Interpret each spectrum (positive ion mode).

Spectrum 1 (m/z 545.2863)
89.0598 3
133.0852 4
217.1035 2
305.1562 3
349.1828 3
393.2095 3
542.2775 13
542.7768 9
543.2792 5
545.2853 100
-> Fragments with one fitting formula: 89.0598 C4H9O2+. Commonly read as 89.0598 (polyethylene glycol unit), though other structures fit. No formula scored well. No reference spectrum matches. RT = 3.7 min

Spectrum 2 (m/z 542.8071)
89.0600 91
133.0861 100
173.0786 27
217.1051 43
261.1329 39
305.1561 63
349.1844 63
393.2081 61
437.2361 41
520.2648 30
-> Fragments with one fitting formula: 133.0861 C6H13O3+, 89.0600 C4H9O2+. Commonly read as 133.0861 (polyethylene glycol unit), 89.0600 (polyethylene glycol unit), though other structures fit. No formula scored well. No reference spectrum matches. RT = 3.7 min

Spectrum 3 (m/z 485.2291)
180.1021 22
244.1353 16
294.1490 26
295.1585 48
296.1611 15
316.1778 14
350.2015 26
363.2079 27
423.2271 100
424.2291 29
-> Candidate ion formulas, none certain: C27H37N2O2S2+, score 0.39. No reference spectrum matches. RT = 3.0 min

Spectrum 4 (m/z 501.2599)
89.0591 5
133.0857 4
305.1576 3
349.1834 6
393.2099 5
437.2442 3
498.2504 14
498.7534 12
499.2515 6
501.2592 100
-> Neutral losses: CH2O2 + H2O to 437.2442. Fragments with one fitting formula: 89.0591 C4H9O2+. Commonly read as 89.0591 (polyethylene glycol unit), though other structures fit. No formula scored well. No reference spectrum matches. RT = 3.6 min

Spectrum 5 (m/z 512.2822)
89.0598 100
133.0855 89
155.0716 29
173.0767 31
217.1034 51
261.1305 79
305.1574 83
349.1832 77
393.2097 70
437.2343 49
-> Fragments with one fitting formula: 89.0598 C4H9O2+. Commonly read as 89.0598 (polyethylene glycol unit), though other structures fit. No formula scored well. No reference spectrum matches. RT = 3.6 min

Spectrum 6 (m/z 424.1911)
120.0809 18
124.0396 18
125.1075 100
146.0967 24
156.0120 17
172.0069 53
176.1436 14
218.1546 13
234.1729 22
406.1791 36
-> C20H30N3O5S+; most likely C20H29N3O5S as [M+H]+. No structure assigned. Class: Benzene and substituted derivatives. RT = 3.3 min.
Peak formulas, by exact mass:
- 406.1791 = C20H28N3O4S+ (H2O lost)
- 234.1729 = C14H22N2O+•
- 218.1546 = C14H20NO+
- 176.1436 = C12H18N+
- 172.0069 = C6H6NO3S+
- 156.0120 = C6H6NO2S+
- 146.0967 = C10H12N+
- 125.1075 = C7H13N2+
- 124.0396 = C6H6NO2+
- 120.0809 = C8H10N+

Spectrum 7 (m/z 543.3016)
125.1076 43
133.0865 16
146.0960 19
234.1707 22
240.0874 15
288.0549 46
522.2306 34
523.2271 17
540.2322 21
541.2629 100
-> Fragments with one fitting formula: 146.0960 C10H12N+, 133.0865 C6H13O3+, 125.1076 C7H13N2+. Commonly read as 133.0865 (polyethylene glycol unit), though other structures fit. No formula scored well. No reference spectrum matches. RT = 3.2 min

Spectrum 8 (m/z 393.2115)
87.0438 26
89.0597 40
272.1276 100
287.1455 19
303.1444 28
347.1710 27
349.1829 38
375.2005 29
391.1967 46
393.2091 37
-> Neutral losses: H2O to 375.2005, C2H6O to 347.1710. Fragments with one fitting formula: 89.0597 C4H9O2+, 87.0438 C4H7O2+. Commonly read as 89.0597 (polyethylene glycol unit), though other structures fit. No formula scored well. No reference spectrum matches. RT = 3.6 min

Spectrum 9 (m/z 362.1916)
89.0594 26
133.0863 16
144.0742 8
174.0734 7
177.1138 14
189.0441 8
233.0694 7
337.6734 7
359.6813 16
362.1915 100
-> Fragments with one fitting formula: 133.0863 C6H13O3+, 89.0594 C4H9O2+. Commonly read as 133.0863 (polyethylene glycol unit), 89.0594 (polyethylene glycol unit), though other structures fit. No formula scored well. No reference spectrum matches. RT = 3.5 min

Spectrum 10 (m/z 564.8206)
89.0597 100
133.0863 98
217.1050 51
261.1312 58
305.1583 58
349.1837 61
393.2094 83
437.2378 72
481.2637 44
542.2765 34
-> Fragments with one fitting formula: 133.0863 C6H13O3+, 89.0597 C4H9O2+. Commonly read as 133.0863 (polyethylene glycol unit), 89.0597 (polyethylene glycol unit), though other structures fit. No formula scored well. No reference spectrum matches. RT = 3.7 min

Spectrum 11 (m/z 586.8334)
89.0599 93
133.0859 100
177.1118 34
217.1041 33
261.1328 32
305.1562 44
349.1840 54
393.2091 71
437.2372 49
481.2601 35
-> Fragments with one fitting formula: 133.0859 C6H13O3+, 89.0599 C4H9O2+. Commonly read as 133.0859 (polyethylene glycol unit), 89.0599 (polyethylene glycol unit), though other structures fit. No formula scored well. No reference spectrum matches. RT = 3.8 min

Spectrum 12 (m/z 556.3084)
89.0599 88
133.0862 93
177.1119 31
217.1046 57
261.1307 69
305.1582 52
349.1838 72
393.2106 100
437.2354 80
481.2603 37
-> Fragments with one fitting formula: 133.0862 C6H13O3+, 89.0599 C4H9O2+. Commonly read as 133.0862 (polyethylene glycol unit), 89.0599 (polyethylene glycol unit), though other structures fit. No formula scored well. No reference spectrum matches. RT = 3.7 min

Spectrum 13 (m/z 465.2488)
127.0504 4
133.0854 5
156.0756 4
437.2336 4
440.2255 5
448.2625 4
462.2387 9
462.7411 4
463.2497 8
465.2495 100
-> Fragments with one fitting formula: 127.0504 C5H7N2O2+. No formula scored well. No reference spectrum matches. RT = 3.6 min

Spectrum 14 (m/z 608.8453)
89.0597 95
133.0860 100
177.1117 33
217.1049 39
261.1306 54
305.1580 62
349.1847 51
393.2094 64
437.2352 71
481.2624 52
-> Fragments with one fitting formula: 133.0860 C6H13O3+, 89.0597 C4H9O2+. Commonly read as 133.0860 (polyethylene glycol unit), 89.0597 (polyethylene glycol unit), though other structures fit. No formula scored well. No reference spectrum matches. RT = 3.8 min

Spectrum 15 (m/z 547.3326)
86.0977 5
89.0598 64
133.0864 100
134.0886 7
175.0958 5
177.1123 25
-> Likely dodecaethylene glycol, OCCOCCOCCOCCOCCOCCOCCOCCOCCOCCOCCOCCO (C24H50O13, [M+H]+). RT = 3.3 min.
Chance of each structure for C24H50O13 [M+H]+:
- 81% dodecaethylene glycol, OCCOCCOCCOCCOCCOCCOCCOCCOCCOCCOCCOCCO
- 19% other
Peak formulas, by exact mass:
- 177.1123 = C8H17O4+ (*CCOCCOCCOCCO)
- 175.0958 = C8H15O4+
- 133.0864 = C6H13O3+ (*CCOCCOCCO)
- 89.0598 = C4H9O2+ (*CCOCCO)

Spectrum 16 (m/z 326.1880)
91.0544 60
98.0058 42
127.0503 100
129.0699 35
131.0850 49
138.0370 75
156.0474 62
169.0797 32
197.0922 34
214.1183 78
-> Fragments with one fitting formula: 131.0850 C10H11+, 129.0699 C10H9+, 127.0503 C5H7N2O2+, 91.0544 C7H7+. Commonly read as 91.0544 (benzyl or tropylium), though other structures fit. No formula scored well. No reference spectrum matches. RT = 3.7 min

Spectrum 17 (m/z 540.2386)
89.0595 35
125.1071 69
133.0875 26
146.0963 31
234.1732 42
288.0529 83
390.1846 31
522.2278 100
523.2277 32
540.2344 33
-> Neutral losses: H2O to 522.2278. Fragments with one fitting formula: 146.0963 C10H12N+, 125.1071 C7H13N2+, 89.0595 C4H9O2+. Commonly read as 89.0595 (polyethylene glycol unit), though other structures fit. No formula scored well. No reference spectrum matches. RT = 3.2 min

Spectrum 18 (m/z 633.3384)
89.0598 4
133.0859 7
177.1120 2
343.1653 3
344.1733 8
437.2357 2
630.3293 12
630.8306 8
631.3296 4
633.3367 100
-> Fragments with one fitting formula: 133.0859 C6H13O3+, 89.0598 C4H9O2+. Commonly read as 133.0859 (polyethylene glycol unit), 89.0598 (polyethylene glycol unit), though other structures fit. No formula scored well. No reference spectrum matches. RT = 3.8 min

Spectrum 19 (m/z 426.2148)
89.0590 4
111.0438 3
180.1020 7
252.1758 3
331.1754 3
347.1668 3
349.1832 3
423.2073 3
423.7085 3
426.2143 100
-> Best ion formula, uncertain: C22H28N5O4+. A better scan would help confirm this. RT = 3.6 min.
Peak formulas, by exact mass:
- 426.2143 = C22H28N5O4+ (precursor)
- 331.1754 = C17H23N4O3+ (C5H5NO lost)
- 252.1758 = C18H22N+
- 180.1020 = C10H14NO2+
- 111.0438 = C6H7O2+

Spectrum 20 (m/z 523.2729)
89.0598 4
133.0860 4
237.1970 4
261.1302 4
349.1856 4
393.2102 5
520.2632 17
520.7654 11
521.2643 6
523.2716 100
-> Fragments with one fitting formula: 133.0860 C6H13O3+, 89.0598 C4H9O2+. Commonly read as 133.0860 (polyethylene glycol unit), 89.0598 (polyethylene glycol unit), though other structures fit. No formula scored well. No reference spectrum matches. RT = 3.6 min

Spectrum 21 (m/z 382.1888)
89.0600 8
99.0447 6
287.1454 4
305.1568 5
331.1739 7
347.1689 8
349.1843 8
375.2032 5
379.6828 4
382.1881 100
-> Fragments with one fitting formula: 99.0447 C5H7O2+, 89.0600 C4H9O2+. Commonly read as 89.0600 (polyethylene glycol unit), though other structures fit. No formula scored well. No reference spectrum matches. RT = 3.5 min

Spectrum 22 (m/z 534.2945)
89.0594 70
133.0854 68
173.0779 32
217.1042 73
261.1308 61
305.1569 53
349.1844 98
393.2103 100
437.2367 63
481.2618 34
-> Fragments with one fitting formula: 89.0594 C4H9O2+. Commonly read as 89.0594 (polyethylene glycol unit), though other structures fit. No formula scored well. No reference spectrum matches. RT = 3.7 min

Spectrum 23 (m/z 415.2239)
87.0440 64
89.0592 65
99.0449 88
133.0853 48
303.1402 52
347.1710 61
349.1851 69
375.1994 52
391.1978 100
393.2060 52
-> Best ion formula, uncertain: C23H31N2O5+. A better scan would help confirm this. RT = 3.6 min

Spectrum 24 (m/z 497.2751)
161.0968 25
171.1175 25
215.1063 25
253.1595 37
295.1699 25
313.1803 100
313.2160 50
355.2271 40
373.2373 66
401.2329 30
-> Best ion formula, uncertain: C26H41O9+. A better scan would help confirm this. RT = 3.7 min.
Peak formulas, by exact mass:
- 401.2329 = C24H33O5+ (C2H8O4 lost)
- 373.2373 = C23H33O4+
- 355.2271 = C23H31O3+
- 313.2160 = C21H29O2+
- 253.1595 = C18H21O+
- 215.1063 = C14H15O2+
- 171.1175 = C13H15+
- 161.0968 = C11H13O+

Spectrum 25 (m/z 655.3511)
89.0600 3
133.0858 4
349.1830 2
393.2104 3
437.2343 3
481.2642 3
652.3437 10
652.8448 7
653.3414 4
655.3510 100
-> Best ion formula, uncertain: C30H55O15+. A better scan would help confirm this. RT = 3.8 min

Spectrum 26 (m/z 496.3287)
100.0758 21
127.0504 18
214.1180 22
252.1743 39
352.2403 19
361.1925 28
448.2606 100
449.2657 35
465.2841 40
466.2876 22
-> Best ion formula, uncertain: C28H42N5O3+. Class: Carboxylic acids and derivatives. RT = 3.2 min.
Peak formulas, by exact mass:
- 465.2841 = C27H37N4O3+ (CH5N lost)
- 352.2403 = C24H32O2+•
- 252.1743 = C18H22N+
- 214.1180 = C9H16N3O3+
- 127.0504 = C5H7N2O2+
- 100.0758 = C5H10NO+

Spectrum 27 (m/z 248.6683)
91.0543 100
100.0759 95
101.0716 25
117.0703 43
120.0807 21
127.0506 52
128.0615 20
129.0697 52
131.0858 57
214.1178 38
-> No formula scored well. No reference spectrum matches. RT = 3.2 min

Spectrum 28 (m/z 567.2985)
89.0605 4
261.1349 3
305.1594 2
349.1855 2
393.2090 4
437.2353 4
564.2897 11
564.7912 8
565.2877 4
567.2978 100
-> Fragments with one fitting formula: 89.0605 C4H9O2+. Commonly read as 89.0605 (polyethylene glycol unit), though other structures fit. No formula scored well. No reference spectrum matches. RT = 3.7 min

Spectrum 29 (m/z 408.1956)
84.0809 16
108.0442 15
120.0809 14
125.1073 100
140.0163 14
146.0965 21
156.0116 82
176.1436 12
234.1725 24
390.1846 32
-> Tentatively CC(C)(O)CN(CC(O)C(N)Cc1ccccc1)S(=O)(=O)c1ccc(N)cc1 (C20H29N3O4S, [M+H]+). RT = 3.5 min.
Chance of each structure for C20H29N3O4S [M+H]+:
- 54% CC(C)(O)CN(CC(O)C(N)Cc1ccccc1)S(=O)(=O)c1ccc(N)cc1
- 46% other
Peak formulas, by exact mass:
- 390.1846 = C20H28N3O3S+ (H2O lost)
- 234.1725 = C14H22N2O+•
- 176.1436 = C12H18N+
- 156.0116 = C6H6NO2S+
- 146.0965 = C10H12N+
- 140.0163 = C6H6NOS+
- 125.1073 = C7H13N2+
- 120.0809 = C8H10N+
- 108.0442 = C6H6NO+
- 84.0809 = C5H10N+

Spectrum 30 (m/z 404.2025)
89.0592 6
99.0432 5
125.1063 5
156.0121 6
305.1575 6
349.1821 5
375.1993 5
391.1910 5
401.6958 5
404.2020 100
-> Fragments with one fitting formula: 89.0592 C4H9O2+. Commonly read as 89.0592 (polyethylene glycol unit), though other structures fit. No formula scored well. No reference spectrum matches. RT = 3.5 min

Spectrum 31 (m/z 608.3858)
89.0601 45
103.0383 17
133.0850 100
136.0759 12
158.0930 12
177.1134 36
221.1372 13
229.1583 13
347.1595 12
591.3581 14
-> Likely HO-PEG13-OH, OCCOCCOCCOCCOCCOCCOCCOCCOCCOCCOCCOCCOCCO (C26H54O14, [M+NH4]+). A better scan would help confirm this. RT = 3.4 min.
Chance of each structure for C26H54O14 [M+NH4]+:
- 80% HO-PEG13-OH, OCCOCCOCCOCCOCCOCCOCCOCCOCCOCCOCCOCCOCCO
- 20% other
Peak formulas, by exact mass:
- 591.3581 = C26H55O14+ (NH3 lost)
- 229.1583 = C16H21O+
- 221.1372 = C10H21O5+ (*CCOCCOCCOCCOCCO)
- 133.0850 = C6H13O3+ (*CCOCCOCCO)
- 103.0383 = C4H7O3+
- 89.0601 = C4H9O2+ (*CCOCCO)

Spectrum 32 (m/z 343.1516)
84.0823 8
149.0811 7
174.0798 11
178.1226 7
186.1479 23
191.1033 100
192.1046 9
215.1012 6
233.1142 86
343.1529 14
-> C16H19N6O3+; most likely C16H18N6O3 as [M+H]+. No structure assigned. RT = 2.8 min.
Chance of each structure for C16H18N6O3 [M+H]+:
- 18% CC(=O)Nc1nc(NC2CC2)c2ncn(C3C=CC(C(=O)O)C3)c2n1 (in silico)
- 82% other
Peak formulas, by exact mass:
- 343.1529 = C16H19N6O3+ (precursor)
- 233.1142 = C10H13N6O+
- 191.1033 = C8H11N6+
- 178.1226 = C11H16NO+

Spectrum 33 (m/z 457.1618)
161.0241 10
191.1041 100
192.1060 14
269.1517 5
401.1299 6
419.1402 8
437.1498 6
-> No formula scored well. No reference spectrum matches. RT = 3.0 min

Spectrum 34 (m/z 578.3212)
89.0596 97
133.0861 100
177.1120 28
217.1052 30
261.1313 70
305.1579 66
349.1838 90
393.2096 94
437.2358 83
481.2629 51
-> Fragments with one fitting formula: 133.0861 C6H13O3+, 89.0596 C4H9O2+. Commonly read as 133.0861 (polyethylene glycol unit), 89.0596 (polyethylene glycol unit), though other structures fit. No formula scored well. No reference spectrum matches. RT = 3.8 min

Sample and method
Organism or sample type: Homo sapiens
Acquired on: maXis
Preparation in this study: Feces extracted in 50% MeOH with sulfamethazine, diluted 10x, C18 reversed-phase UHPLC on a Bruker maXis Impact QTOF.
Treatment: no buffer
Extract: 50% methanol
Material: feces
Clinical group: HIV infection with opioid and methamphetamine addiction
Method: C18 RP-UHPLC, Bruker maXis Impact
Data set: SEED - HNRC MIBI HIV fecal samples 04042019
Keywords: CMI, SEED, HIV, fecal, Human
